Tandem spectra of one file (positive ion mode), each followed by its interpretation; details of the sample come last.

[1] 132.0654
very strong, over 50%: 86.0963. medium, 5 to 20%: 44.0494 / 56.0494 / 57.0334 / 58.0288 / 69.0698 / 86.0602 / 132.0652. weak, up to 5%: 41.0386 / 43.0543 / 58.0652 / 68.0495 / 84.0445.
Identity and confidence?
Ion formula C5H10NO3+; adduct and structure open. Much of the strong signal is not assigned to this ion. The spectrum may be mixed. RT 15.3 min. Energy setting: 50.

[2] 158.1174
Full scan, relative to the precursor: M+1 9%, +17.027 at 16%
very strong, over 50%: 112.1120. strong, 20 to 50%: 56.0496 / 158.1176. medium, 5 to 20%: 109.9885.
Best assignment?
Ion C8H16NO2+, likely [M+H]+ of C8H15NO2; structure open. Likely class: Carboxylic acids and derivatives. (p = 0.74). RT 15.3 min. Energy setting: 50.
Annotated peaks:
  56.0496 C3H6N+
  112.1120 C7H14N+ loss of CH2O2
  158.1176 C8H16NO2+ (precursor)

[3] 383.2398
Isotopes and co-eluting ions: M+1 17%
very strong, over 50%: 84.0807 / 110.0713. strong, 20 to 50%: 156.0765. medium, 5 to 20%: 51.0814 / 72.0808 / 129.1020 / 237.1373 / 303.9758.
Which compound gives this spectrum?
[M+H]+ of C17H30N6O4; a weak lead is CC(C)C(NC(=O)C(N)CCCCN)C(=O)NC(Cc1cnc[nH]1)C(=O)O or something close to it. Likely class: Polypeptides. (p = 0.61). RT 15.3 min. Energy setting: 50.
Annotated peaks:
  72.0808 C4H10N+
  84.0807 C5H10N+
  110.0713 C5H8N3+
  129.1020 C6H13N2O+
  156.0765 C6H10N3O2+
Structure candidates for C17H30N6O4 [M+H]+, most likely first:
  CC(C)C(NC(=O)C(N)CCCCN)C(=O)NC(Cc1cnc[nH]1)C(=O)O 61%
  none of these 39%

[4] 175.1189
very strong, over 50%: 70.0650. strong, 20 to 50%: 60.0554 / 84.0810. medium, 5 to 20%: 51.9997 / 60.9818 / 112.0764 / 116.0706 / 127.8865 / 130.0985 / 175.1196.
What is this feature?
Likely Arginine, NC(N)=NCCCC(N)C(=O)O (C6H14N4O2, [M+H]+). (p = 0.78). RT 15.3 min. Energy setting: 50.
Annotated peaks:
  70.0650 C4H8N+
  84.0810 C5H10N+ loss of CH5N3O2
  116.0706 C5H10NO2+ (*CCCC(N)C(=O)O)
  175.1196 C6H15N4O2+ (precursor)
Structure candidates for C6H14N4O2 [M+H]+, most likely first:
  Arginine, NC(N)=NCCCC(N)C(=O)O 78%
  none of these 22%

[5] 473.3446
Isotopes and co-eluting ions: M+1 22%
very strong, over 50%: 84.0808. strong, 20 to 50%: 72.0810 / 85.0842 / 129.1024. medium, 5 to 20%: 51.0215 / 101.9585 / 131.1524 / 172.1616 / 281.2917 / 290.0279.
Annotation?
Ion C22H45N6O5+, likely [M+H]+ of C22H44N6O5; structure open. Likely class: Polypeptides. This scan alone may not settle the call. (p = 0.93). RT 15.3 min. Energy setting: 50.
Annotated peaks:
  72.0810 C4H10N+
  84.0808 C5H10N+
  129.1024 C6H13N2O+
Structure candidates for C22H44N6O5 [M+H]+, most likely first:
  CC(C)C(NC(=O)C(N)CCCCN)C(=O)NC(C(=O)NC(CCCCN)C(=O)O)C(C)C (in silico) 19%
  none of these 81%

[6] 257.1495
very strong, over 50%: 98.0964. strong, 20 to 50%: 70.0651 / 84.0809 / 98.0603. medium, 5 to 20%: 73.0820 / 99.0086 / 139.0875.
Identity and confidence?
Ion C12H21N2O4+, likely [M+H]+ of C12H20N2O4; structure open. Likely class: Carboxylic acids and derivatives. (p = 0.74) The spectrum may be mixed. RT 15.3 min. Energy setting: 50.
Annotated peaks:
  70.0651 C4H8N+
  84.0809 C5H10N+
  98.0603 C5H8NO+
  98.0964 C6H12N+
  99.0086 C4H3O3+
  139.0875 C7H11N2O+
Structure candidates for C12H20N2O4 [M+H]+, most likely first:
  CCC(C)C(NC(=O)CN1CCCC1=O)C(=O)O 10%
  CC(C)CC(NC(=O)C1CCCN1C=O)C(=O)O (in silico) 6%
  CCC(C)C(NC(=O)C1CCCN1C=O)C(=O)O (in silico) 5%
  CC(C)CC(NC(=O)CN1CCCC1=O)C(=O)O 3%
  none of these 76%

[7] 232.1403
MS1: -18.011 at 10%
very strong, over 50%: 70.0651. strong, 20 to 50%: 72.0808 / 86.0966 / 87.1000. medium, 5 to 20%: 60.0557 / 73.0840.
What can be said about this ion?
[M+H]+ of C8H17N5O3; a weak lead is Arginylglycine, N=C(N)NCCCC(N)C(=O)NCC(=O)O or something close to it. Likely class: Carboxylic acids and derivatives. (p = 0.59). RT 15.2 min. Energy setting: 50.
Annotated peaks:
  70.0651 C4H8N+
  72.0808 C4H10N+
  86.0966 C5H12N+
Structure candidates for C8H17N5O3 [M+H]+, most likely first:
  Arginylglycine, N=C(N)NCCCC(N)C(=O)NCC(=O)O 59%
  none of these 41%

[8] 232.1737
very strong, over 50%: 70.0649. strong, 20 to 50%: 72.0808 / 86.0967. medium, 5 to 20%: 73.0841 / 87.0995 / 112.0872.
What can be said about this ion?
Ion C11H23N2O3+, likely [M+H]+ of C11H22N2O3; structure open. Likely class: Carboxylic acids and derivatives. What was isolated is the M+1 isotope of that ion. (p = 0.88). RT 15.3 min. Energy setting: 50.

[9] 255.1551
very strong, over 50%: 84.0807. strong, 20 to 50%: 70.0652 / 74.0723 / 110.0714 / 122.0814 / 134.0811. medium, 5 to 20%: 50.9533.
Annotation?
Ion C9H23N2O6+, likely [M+H]+ of C9H22N2O6; structure open. This scan alone may not settle the call. (p = 0.81) The spectrum may be mixed. RT 15.3 min. Energy setting: 50.
Annotated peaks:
  70.0652 C4H8N+
  84.0807 C5H10N+
  122.0814 C4H12NO3+
  134.0811 C5H12NO3+
Structure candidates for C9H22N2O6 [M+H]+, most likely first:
  OCC(CO)(CO)NCNC(CO)(CO)CO (in silico) 11%
  OCC(CO)N(CO)CN(CO)C(CO)CO (in silico) 3%
  none of these 86%

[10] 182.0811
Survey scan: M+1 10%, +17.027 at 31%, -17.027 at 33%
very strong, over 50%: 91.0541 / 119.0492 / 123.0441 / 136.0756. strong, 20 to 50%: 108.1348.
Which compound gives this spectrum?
[M+H]+ of C9H11NO3; a weak lead is Tyrosine, NC(Cc1ccc(O)cc1)C(=O)O or something close to it. (p = 0.53). RT 15.3 min. Energy setting: 50.
Annotated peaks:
  91.0541 C7H7+ loss of C2H5NO3
  119.0492 C8H7O+ loss of CH5NO2
  123.0441 C7H7O2+ loss of C2H5NO
  136.0756 C8H10NO+ loss of CH2O2
Structure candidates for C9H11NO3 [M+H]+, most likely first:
  Tyrosine, NC(Cc1ccc(O)cc1)C(=O)O 37%
  3-Hydroxyphenylalanine, NC(Cc1cccc(O)c1)C(=O)O 7%
  o-Tyrosine, NC(Cc1ccccc1O)C(=O)O 3%
  none of these 53%

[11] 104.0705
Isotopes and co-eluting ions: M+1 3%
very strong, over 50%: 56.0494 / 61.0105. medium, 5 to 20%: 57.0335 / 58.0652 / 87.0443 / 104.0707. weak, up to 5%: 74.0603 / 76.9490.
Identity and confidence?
Ion C4H10NO2+, likely [M+H]+ of C4H9NO2; structure open. (p = 0.86). RT 15.3 min. Energy setting: 50.
Annotated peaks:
  56.0494 C3H6N+ loss of CH4O2
  57.0335 C3H5O+ loss of CH5NO
  58.0652 C3H8N+ loss of CH2O2
  74.0603 C3H8NO+ loss of CH2O
  87.0443 C4H7O2+ loss of NH3
  104.0707 C4H10NO2+ (precursor)
Structure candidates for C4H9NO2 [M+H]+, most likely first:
  (3-aminooxetan-3-yl)methanol, NC1(CO)COC1 11%
  none of these 89%

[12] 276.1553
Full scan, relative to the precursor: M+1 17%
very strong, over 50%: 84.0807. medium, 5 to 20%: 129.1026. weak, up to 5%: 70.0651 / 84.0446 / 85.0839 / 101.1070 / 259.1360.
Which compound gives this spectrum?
[M+H]+ of C11H21N3O5; a weak lead is lysylglutamic acid, NCCCCC(N)C(=O)NC(CCC(=O)O)C(=O)O or something close to it. Likely class: Carboxylic acids and derivatives. (p = 0.53). RT 15.3 min. Energy setting: 50.
Annotated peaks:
  84.0807 C5H10N+
  129.1026 C6H13N2O+
Structure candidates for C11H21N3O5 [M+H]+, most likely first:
  lysylglutamic acid, NCCCCC(N)C(=O)NC(CCC(=O)O)C(=O)O 53%
  gamma-Glutamyllysine, NCCCCC(NC(=O)CCC(N)C(=O)O)C(=O)O 3%
  none of these 44%

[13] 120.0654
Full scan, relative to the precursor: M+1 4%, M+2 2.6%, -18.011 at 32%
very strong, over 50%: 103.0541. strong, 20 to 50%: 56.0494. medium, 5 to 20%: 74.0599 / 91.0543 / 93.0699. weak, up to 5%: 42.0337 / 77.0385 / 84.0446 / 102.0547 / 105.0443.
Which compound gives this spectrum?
Ion formula C4H10NO3+; adduct and structure open. RT 15.3 min. Energy setting: 50.

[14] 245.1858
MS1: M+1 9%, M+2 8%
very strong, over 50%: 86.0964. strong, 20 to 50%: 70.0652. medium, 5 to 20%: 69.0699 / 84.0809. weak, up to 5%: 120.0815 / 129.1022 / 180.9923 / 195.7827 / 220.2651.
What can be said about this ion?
[M+H]+ of C12H24N2O3; a weak lead is H-Leu-Ile-OH, CCC(C)C(NC(=O)C(N)CC(C)C)C(=O)O or something close to it. (p = 0.56). RT 15.3 min. Energy setting: 50.
Annotated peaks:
  69.0699 C5H9+
  70.0652 C4H8N+
  84.0809 C5H10N+
  86.0964 C5H12N+
  120.0815 C8H10N+
  129.1022 C6H13N2O+

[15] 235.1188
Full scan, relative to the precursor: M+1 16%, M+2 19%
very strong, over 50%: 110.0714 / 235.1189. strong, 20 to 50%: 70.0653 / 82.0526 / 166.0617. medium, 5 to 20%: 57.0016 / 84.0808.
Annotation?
Likely Cyclo(his-pro), O=C1C(Cc2cnc[nH]2)N=C(O)C2CCCN12 (C11H14N4O2, [M+H]+). Likely class: Carboxylic acids and derivatives. (p = 0.83). RT 15.3 min. Energy setting: 50.
Annotated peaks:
  70.0653 C4H8N+ pyrrolinium (proline/pyrrolidine immonium)
  84.0808 C5H10N+
  110.0714 C5H8N3+ histidine immonium
  166.0617 C7H8N3O2+ loss of C4H7N
  235.1189 C11H15N4O2+ (precursor)
Structure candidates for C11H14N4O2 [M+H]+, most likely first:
  Cyclo(his-pro), O=C1C(Cc2cnc[nH]2)N=C(O)C2CCCN12 83%
  none of these 17%

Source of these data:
Acquired on: Thermo Orbitrap Exploris 240
Sample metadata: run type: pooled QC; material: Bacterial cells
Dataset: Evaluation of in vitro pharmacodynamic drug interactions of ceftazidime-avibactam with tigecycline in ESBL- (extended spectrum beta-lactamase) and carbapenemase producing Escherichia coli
